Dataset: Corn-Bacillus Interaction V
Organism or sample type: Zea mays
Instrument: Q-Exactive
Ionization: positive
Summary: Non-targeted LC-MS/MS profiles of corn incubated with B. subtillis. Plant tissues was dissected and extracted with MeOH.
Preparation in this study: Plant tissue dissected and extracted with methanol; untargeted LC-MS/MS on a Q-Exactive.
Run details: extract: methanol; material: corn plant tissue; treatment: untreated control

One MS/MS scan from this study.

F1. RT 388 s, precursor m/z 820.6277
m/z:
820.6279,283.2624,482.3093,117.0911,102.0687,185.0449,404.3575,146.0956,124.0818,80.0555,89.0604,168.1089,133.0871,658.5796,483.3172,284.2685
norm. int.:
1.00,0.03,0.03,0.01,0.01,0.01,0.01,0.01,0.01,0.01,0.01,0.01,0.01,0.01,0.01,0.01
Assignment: Likely the lipid HexCer 40:2;O3 (C46H87NO9, [M+Na]+). This ion alone may not settle the call. Confidence 0.90.
Annotated peaks: 820.6279 C46H87NNaO9+ precursor; 658.5796 C42H76NO4+; 283.2624 C18H35O2+; 185.0449 C8H9O5+; 146.0956 C10H12N+; 117.0911 C6H13O2+
